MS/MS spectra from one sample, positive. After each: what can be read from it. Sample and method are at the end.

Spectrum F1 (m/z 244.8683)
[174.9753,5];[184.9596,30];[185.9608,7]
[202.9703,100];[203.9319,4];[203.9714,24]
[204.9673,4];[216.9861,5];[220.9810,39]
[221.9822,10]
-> Likely inorganic or metal-containing ion. RT 68 s.

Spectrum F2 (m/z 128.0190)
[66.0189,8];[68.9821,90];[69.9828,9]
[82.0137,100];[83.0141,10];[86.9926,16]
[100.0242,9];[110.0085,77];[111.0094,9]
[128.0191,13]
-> Probably not a sample metabolite as such: magnesium adduct ion, MgC3H6NO3+. RT 63 s.

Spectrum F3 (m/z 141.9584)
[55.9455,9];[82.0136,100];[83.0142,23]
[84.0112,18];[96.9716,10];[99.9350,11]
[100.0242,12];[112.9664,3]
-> Probably not a sample metabolite as such: iron adduct ion, FeC3H4NO2+. A better scan would help confirm this. RT 66 s.

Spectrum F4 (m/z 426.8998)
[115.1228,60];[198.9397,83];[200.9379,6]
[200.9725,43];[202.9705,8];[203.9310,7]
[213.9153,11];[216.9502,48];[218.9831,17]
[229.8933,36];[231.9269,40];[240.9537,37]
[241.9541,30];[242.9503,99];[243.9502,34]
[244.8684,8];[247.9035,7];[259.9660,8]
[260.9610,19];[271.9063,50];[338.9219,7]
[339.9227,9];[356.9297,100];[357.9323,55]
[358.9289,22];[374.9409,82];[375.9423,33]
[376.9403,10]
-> Likely inorganic or metal-containing ion. RT 69 s.

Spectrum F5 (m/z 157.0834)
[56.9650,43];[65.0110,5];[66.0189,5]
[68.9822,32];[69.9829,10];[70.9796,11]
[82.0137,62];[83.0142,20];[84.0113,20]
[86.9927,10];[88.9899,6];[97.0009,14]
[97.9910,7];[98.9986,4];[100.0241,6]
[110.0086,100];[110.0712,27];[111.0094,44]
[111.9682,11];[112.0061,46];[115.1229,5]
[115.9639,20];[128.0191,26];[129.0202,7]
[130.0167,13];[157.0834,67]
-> Tentative composition C6H14NaO3+. This ion alone may not settle the call. Some main peaks are unassigned, so the spectrum may be mixed. RT 68 s.

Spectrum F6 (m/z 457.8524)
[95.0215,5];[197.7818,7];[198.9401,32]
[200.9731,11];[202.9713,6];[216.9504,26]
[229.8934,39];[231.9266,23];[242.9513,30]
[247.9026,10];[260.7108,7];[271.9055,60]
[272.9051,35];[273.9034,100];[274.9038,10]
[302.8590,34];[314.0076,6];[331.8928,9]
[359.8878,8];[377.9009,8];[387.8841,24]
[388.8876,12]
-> Likely inorganic or metal-containing ion. RT 70 s.

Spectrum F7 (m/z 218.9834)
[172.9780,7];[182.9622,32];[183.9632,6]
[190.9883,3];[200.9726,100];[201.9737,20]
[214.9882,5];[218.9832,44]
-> Likely inorganic or metal-containing ion. RT 69 s.

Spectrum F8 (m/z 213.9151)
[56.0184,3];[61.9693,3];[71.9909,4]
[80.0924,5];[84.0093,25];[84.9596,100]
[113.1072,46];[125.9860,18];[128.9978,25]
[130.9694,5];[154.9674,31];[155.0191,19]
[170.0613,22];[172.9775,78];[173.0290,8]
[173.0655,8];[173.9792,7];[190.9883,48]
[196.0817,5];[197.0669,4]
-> Tentative composition C4H2NNaO2PS2+. This ion alone may not settle the call. Some main peaks are unassigned, so the spectrum may be mixed. RT 66 s.

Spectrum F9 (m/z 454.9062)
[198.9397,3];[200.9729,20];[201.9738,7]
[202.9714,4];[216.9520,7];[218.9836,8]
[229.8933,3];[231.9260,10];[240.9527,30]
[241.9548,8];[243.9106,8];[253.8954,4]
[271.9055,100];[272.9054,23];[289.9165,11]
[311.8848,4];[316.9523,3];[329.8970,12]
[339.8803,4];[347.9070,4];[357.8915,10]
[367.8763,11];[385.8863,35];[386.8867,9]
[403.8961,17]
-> Likely inorganic or metal-containing ion. RT 57 s.

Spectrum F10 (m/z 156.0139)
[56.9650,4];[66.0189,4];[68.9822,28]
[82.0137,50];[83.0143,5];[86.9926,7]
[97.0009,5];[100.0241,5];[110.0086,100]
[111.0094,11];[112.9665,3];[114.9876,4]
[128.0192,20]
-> Probably not a sample metabolite as such: magnesium adduct ion, MgC4H6NO4+. RT 63 s.

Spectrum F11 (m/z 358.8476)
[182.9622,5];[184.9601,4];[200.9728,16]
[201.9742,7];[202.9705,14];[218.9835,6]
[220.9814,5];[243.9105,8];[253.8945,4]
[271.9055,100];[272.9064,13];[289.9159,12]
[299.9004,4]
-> Likely inorganic or metal-containing ion. RT 69 s.

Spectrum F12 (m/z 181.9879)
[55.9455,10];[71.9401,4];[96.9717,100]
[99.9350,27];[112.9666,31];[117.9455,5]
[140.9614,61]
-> Likely inorganic or metal-containing ion. RT 63 s.

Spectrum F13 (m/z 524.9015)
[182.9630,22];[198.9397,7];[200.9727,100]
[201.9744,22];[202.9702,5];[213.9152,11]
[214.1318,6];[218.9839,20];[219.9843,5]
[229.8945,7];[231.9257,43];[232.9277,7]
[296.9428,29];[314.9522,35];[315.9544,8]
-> Likely inorganic or metal-containing ion. RT 68 s.

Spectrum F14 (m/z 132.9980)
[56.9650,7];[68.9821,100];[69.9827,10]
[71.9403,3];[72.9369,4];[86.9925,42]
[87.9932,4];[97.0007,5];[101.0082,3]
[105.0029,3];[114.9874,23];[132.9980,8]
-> Probably not a sample metabolite as such: magnesium adduct ion, MgC2H5O5+. RT 62 s.

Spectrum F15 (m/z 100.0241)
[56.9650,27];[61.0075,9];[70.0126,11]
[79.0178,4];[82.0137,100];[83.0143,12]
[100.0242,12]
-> Probably not a sample metabolite as such: magnesium adduct ion, MgC2H6NO2+. RT 60 s.

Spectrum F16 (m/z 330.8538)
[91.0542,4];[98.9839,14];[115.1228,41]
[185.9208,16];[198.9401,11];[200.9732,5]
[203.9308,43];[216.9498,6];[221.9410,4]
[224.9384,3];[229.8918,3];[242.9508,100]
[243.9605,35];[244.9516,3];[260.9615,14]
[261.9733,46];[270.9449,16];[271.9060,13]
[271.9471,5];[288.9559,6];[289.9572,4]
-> Likely inorganic or metal-containing ion. RT 57 s.

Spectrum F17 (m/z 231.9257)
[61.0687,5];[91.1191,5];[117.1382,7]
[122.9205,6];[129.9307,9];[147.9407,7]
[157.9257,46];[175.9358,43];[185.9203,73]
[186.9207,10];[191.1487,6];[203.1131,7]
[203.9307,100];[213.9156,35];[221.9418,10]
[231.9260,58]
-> Tentative composition C4H4NNaO3PS2+. RT 64 s.

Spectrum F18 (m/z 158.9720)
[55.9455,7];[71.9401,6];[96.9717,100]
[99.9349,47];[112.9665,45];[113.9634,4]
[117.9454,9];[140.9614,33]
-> Likely inorganic or metal-containing ion. RT 66 s.

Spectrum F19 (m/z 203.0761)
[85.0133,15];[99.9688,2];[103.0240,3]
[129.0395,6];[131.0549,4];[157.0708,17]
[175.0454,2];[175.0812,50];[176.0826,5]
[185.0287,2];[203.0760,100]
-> Neutral losses: CO to 175.0812, CH2O2 to 157.0708. No confident formula. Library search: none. RT 67 s.

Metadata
Listed for the study as a whole: Aspergillaceae sp., Meruliaceae sp.
Instrument: Q Exactive Plus
Preparation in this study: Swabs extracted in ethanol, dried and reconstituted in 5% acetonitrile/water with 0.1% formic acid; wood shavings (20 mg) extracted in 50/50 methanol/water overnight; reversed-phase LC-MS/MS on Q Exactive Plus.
This injection: extract: ethanol swab extract; material: surface swab of wetted wood coupon (microbial growth); method: reverse phase LC-MS/MS, Q Exactive Plus
Dataset: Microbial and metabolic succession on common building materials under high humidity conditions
Tags: metabolomics, built environment, wood
